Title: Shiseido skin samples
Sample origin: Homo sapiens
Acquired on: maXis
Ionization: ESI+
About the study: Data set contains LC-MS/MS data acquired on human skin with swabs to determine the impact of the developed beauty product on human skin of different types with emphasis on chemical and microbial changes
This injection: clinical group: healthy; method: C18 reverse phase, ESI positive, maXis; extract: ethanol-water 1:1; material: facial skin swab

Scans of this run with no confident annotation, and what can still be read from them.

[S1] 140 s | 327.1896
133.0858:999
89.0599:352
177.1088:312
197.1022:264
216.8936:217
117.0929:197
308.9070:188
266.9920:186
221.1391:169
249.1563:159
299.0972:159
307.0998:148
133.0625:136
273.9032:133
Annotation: Small ions: 117.0929 C6H13O2+, 89.0599 C4H9O2+. Commonly read as 89.0599 (polyethylene glycol unit), though other structures fit.

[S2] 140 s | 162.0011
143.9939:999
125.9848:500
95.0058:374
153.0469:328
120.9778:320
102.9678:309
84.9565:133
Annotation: Likely inorganic or metal-containing ion. This scan alone may not settle the call.

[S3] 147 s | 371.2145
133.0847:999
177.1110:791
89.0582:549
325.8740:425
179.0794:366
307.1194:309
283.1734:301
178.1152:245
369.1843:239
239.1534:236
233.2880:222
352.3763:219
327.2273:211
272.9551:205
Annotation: Mass differences fit CO2 to 327.2273. Small ions: 89.0582 C4H9O2+. Commonly read as 89.0582 (polyethylene glycol unit), though other structures fit.

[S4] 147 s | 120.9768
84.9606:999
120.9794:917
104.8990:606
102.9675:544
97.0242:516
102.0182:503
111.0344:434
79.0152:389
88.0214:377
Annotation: Likely inorganic or metal-containing ion. This scan alone may not settle the call.

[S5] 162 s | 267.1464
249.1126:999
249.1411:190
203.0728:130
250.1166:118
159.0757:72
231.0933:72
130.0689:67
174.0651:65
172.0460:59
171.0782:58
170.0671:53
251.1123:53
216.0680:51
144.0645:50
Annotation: Candidate ion formulas, none certain: C17H19N2O+, score 0.52; C12H19N4O3+, score 0.47. The first would be C17H18N2O as [M+H]+.

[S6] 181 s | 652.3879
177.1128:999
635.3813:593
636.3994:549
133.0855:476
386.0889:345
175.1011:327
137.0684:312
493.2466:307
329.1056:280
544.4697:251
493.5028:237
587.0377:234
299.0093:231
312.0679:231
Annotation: Candidate ion formulas, none certain: C31H58NO13+, score 0.21.

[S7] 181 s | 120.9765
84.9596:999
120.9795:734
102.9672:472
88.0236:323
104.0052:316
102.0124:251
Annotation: Likely inorganic or metal-containing ion. This scan alone may not settle the call.

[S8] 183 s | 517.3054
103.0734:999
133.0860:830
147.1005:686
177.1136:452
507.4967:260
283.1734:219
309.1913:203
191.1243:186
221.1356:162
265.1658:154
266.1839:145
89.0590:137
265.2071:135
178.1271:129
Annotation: Small ions: 89.0590 C4H9O2+.

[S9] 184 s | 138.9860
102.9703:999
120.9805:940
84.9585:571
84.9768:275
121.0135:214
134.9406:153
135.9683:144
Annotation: Likely inorganic or metal-containing ion. This scan alone may not settle the call.

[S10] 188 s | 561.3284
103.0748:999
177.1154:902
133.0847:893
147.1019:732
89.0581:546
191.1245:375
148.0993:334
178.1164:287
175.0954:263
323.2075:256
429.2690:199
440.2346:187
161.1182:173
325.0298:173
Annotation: Small ions: 89.0581 C4H9O2+. Commonly read as 89.0581 (polyethylene glycol unit), though other structures fit.

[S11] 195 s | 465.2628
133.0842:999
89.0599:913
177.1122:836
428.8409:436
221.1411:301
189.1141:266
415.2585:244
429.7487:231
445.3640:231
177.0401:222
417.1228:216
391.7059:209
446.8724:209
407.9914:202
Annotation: Candidate ion formulas, none certain: C22H42O8P+, score 0.15. Small ions: 89.0599 C4H9O2+. Commonly read as 89.0599 (polyethylene glycol unit), though other structures fit.

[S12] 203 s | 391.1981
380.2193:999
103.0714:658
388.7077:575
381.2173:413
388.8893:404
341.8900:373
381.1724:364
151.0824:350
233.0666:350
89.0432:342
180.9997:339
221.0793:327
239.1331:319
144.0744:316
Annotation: Unassigned.

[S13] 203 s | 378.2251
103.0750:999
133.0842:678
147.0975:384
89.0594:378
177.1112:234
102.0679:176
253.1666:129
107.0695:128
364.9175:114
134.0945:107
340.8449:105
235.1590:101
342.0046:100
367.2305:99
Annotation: Small ions: 107.0695 C4H11O3+, 89.0594 C4H9O2+. Commonly read as 89.0594 (polyethylene glycol unit), though other structures fit.

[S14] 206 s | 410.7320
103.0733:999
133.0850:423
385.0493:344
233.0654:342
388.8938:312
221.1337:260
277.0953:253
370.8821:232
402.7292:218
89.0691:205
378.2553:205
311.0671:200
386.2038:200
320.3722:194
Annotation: Small ions: 89.0691 C3H9N2O+.

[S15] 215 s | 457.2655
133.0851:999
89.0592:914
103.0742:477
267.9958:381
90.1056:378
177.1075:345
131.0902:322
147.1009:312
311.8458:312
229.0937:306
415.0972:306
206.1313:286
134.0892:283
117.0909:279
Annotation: Best ion formula, uncertain: C20H41O11+. This scan alone may not settle the call.

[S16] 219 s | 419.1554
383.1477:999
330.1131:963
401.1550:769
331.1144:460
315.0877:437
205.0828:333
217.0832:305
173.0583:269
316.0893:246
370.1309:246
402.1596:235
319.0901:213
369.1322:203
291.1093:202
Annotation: Unassigned.

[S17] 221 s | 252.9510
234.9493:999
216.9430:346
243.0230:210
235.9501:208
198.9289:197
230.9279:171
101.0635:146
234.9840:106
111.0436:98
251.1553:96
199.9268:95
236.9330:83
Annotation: Likely inorganic or metal-containing ion.

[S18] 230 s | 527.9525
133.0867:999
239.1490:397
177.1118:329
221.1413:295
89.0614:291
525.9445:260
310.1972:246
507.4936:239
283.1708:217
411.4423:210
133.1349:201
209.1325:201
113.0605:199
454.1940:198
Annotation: Small ions: 133.1349 C6H17N2O+, 89.0614 C4H9O2+. Commonly read as 89.0614 (polyethylene glycol unit), though other structures fit.

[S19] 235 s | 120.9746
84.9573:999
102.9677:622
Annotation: Likely inorganic or metal-containing ion. This scan alone may not settle the call.

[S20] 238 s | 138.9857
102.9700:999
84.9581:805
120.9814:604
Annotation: Likely inorganic or metal-containing ion. This scan alone may not settle the call.

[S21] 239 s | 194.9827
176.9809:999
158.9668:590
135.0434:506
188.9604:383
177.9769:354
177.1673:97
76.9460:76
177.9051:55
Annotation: Likely inorganic or metal-containing ion. This scan alone may not settle the call.

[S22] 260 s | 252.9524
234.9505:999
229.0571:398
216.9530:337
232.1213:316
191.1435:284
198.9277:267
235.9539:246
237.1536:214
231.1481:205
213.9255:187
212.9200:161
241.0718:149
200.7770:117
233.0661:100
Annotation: Likely inorganic or metal-containing ion. This scan alone may not settle the call.

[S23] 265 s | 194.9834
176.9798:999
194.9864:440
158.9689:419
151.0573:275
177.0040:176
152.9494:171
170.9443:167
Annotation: Likely inorganic or metal-containing ion. This scan alone may not settle the call.

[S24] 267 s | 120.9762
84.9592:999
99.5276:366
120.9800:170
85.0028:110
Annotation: Likely inorganic or metal-containing ion. This scan alone may not settle the call.

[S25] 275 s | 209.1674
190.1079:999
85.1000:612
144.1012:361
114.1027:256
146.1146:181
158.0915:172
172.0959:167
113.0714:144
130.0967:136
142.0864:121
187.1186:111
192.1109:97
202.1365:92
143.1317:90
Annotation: Unassigned.

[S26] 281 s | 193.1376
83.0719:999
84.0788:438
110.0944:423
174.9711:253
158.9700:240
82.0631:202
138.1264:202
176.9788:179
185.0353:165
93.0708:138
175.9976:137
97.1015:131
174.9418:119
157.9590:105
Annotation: Unassigned.

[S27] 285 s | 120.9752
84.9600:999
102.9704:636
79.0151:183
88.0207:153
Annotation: Likely inorganic or metal-containing ion. This scan alone may not settle the call.

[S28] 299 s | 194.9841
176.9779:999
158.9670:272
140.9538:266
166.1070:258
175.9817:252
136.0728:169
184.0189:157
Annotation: Likely inorganic or metal-containing ion.

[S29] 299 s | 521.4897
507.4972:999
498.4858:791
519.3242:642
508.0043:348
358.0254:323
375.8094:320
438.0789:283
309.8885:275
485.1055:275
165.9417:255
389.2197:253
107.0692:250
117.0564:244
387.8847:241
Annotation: Small ions: 107.0692 C4H11O3+.
